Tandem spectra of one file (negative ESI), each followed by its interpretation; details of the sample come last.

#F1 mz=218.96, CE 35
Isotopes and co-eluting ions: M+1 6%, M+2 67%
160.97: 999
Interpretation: Ion formula C8H5Cl2O3-; adduct and structure open. A better scan would help confirm this. Retention time: 46.7 min.

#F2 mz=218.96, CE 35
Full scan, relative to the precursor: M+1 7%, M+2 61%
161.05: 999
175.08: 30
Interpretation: Ion formula C8H5Cl2O3-; adduct and structure open. A better scan would help confirm this. Retention time: 46.5 min.

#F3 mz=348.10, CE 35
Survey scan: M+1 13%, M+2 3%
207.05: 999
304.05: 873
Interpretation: Tentatively Ampicillin, CC1(C)SC2C(NC(=O)C(N)c3ccccc3)C(=O)N2C1C(=O)O or a related isomer (C16H19N3O4S, [M-H]-). A better scan would help confirm this. Retention time: 46.7 min.
Candidates for C16H19N3O4S [M-H]-, with the chance of each: Ampicillin, CC1(C)SC2C(NC(=O)C(N)c3ccccc3)C(=O)N2C1C(=O)O (56%) | CC1(C)SC2CN(NC(=O)Cc3ccccc3)C(=O)N2C1C(=O)O (3%) | CC1(C(=O)O)CSC2C(NC(=O)C(N)c3ccccc3)C(=O)N2C1 (3%) | something else (38%)

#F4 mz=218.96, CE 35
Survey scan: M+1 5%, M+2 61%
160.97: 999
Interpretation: Ion formula C8H5Cl2O3-; adduct and structure open. A better scan would help confirm this. Retention time: 46.4 min.

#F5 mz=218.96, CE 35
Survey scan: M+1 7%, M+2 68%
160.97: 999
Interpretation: Tentative composition C8H5Cl2O3-. Retention time: 46.4 min.

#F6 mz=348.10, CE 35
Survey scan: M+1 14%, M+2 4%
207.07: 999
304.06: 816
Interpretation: Tentative composition C16H18N3O4S-. A better scan would help confirm this. Retention time: 46.6 min.

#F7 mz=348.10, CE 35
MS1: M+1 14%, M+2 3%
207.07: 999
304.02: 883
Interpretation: Tentatively Ampicillin, CC1(C)SC2C(NC(=O)C(N)c3ccccc3)C(=O)N2C1C(=O)O or a related isomer (C16H19N3O4S, [M-H]-). A better scan would help confirm this. Retention time: 46.6 min.
Candidates for C16H19N3O4S [M-H]-, with the chance of each: Ampicillin, CC1(C)SC2C(NC(=O)C(N)c3ccccc3)C(=O)N2C1C(=O)O (56%) | CC1(C)SC2CN(NC(=O)Cc3ccccc3)C(=O)N2C1C(=O)O (3%) | CC1(C(=O)O)CSC2C(NC(=O)C(N)c3ccccc3)C(=O)N2C1 (3%) | something else (38%)

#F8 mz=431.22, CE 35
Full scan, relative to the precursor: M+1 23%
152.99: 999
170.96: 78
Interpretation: A weak lead: LPA 18:3, C21H37O7P, [M-H]-. Retention time: 46.7 min.

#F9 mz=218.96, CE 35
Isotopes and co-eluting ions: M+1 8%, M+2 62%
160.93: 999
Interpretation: Tentative composition C8H5Cl2O3-. Retention time: 46.7 min.

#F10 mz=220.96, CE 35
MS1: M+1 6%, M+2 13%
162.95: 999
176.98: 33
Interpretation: Ion formula C8H5Cl2O3-; adduct and structure open. The selected precursor is its M+2 isotope peak. Retention time: 46.8 min.

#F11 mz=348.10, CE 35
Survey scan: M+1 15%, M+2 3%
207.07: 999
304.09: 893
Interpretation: Tentatively Ampicillin, CC1(C)SC2C(NC(=O)C(N)c3ccccc3)C(=O)N2C1C(=O)O or a related isomer (C16H19N3O4S, [M-H]-). A better scan would help confirm this. Retention time: 46.8 min.
Candidates for C16H19N3O4S [M-H]-, with the chance of each: Ampicillin, CC1(C)SC2C(NC(=O)C(N)c3ccccc3)C(=O)N2C1C(=O)O (56%) | CC1(C)SC2CN(NC(=O)Cc3ccccc3)C(=O)N2C1C(=O)O (6%) | Penicillin T, CC1(C)SC2C(NC(=O)Cc3ccc(N)cc3)C(=O)N2C1C(=O)O (6%) | cephradine, CC1=C(C(=O)O)N2C(=O)C(NC(=O)C(N)C3=CCC=CC3)C2SC1 (4%) | something else (28%)

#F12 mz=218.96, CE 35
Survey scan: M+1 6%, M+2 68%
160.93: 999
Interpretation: Tentative composition C8H5Cl2O3-. Retention time: 46.5 min.

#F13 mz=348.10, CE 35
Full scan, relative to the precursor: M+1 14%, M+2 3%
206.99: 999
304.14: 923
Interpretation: Tentative composition C16H18N3O4S-. A better scan would help confirm this. Retention time: 46.7 min.

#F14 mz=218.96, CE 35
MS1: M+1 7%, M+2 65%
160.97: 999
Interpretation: Tentative composition C8H5Cl2O3-. Retention time: 46.8 min.

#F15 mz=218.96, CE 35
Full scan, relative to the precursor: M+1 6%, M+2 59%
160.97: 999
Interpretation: Tentative composition C8H5Cl2O3-. Retention time: 46.5 min.

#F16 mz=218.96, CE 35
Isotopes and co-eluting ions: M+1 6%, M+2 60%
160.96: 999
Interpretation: Ion formula C8H5Cl2O3-; adduct and structure open. Retention time: 46.5 min.

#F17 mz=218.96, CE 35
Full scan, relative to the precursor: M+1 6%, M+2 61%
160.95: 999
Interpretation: Tentative composition C8H5Cl2O3-. Retention time: 46.6 min.

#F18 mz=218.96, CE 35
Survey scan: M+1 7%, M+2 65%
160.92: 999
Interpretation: Ion formula C8H5Cl2O3-; adduct and structure open. A better scan would help confirm this. Retention time: 46.7 min.

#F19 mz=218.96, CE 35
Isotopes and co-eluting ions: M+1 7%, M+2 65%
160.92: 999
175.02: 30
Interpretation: Tentative composition C8H5Cl2O3-. Retention time: 46.4 min.

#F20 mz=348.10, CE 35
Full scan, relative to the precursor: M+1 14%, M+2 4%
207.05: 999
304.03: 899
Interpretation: Tentatively Ampicillin, CC1(C)SC2C(NC(=O)C(N)c3ccccc3)C(=O)N2C1C(=O)O or a related isomer (C16H19N3O4S, [M-H]-). Retention time: 46.7 min.
Candidates for C16H19N3O4S [M-H]-, with the chance of each: Ampicillin, CC1(C)SC2C(NC(=O)C(N)c3ccccc3)C(=O)N2C1C(=O)O (49%) | Penicillin T, CC1(C)SC2C(NC(=O)Cc3ccc(N)cc3)C(=O)N2C1C(=O)O (3%) | something else (48%)

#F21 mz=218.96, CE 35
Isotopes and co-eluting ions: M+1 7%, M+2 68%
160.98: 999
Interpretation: Tentative composition C8H5Cl2O3-. A better scan would help confirm this. Retention time: 46.6 min.

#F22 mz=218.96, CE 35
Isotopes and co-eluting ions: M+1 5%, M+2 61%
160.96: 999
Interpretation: Ion formula C8H5Cl2O3-; adduct and structure open. Likely class: Benzene and substituted derivatives. Retention time: 46.6 min.

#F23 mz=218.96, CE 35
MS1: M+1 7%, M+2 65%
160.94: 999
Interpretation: Tentative composition C8H5Cl2O3-. A better scan would help confirm this. Retention time: 46.7 min.

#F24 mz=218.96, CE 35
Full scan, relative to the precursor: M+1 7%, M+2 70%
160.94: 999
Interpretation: Tentative composition C8H5Cl2O3-. Retention time: 46.8 min.

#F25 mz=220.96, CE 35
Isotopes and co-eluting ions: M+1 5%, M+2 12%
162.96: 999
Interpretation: Ion formula C8H5Cl2O3-; adduct and structure open. The selected precursor is its M+2 isotope peak. Retention time: 46.8 min.

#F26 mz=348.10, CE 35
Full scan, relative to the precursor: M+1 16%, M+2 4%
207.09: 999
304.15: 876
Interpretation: Tentatively Ampicillin, CC1(C)SC2C(NC(=O)C(N)c3ccccc3)C(=O)N2C1C(=O)O or a related isomer (C16H19N3O4S, [M-H]-). A better scan would help confirm this. Retention time: 46.8 min.
Candidates for C16H19N3O4S [M-H]-, with the chance of each: Ampicillin, CC1(C)SC2C(NC(=O)C(N)c3ccccc3)C(=O)N2C1C(=O)O (56%) | CC1(C)SC2CN(NC(=O)Cc3ccccc3)C(=O)N2C1C(=O)O (6%) | Penicillin T, CC1(C)SC2C(NC(=O)Cc3ccc(N)cc3)C(=O)N2C1C(=O)O (6%) | cephradine, CC1=C(C(=O)O)N2C(=O)C(NC(=O)C(N)C3=CCC=CC3)C2SC1 (4%) | something else (28%)

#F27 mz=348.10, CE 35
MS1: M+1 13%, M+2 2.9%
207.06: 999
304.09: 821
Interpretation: Tentatively Ampicillin, CC1(C)SC2C(NC(=O)C(N)c3ccccc3)C(=O)N2C1C(=O)O or a related isomer (C16H19N3O4S, [M-H]-). Retention time: 46.7 min.
Candidates for C16H19N3O4S [M-H]-, with the chance of each: Ampicillin, CC1(C)SC2C(NC(=O)C(N)c3ccccc3)C(=O)N2C1C(=O)O (49%) | Penicillin T, CC1(C)SC2C(NC(=O)Cc3ccc(N)cc3)C(=O)N2C1C(=O)O (4%) | something else (47%)

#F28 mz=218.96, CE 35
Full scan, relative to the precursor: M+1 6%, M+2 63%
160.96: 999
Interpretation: Ion formula C8H5Cl2O3-; adduct and structure open. A better scan would help confirm this. Retention time: 46.8 min.

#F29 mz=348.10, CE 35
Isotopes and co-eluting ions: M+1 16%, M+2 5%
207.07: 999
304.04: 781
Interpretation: Tentative composition C16H18N3O4S-. A better scan would help confirm this. Retention time: 46.8 min.

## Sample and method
Listed for the study as a whole: Jatropha curcas, blank sample
MS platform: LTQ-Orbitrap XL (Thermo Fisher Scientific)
This injection: tissue: fruit; organism: Jatropha curcas; isolate: KDRI2022_SE15_JC0002; dev stage: stage 2
Dataset: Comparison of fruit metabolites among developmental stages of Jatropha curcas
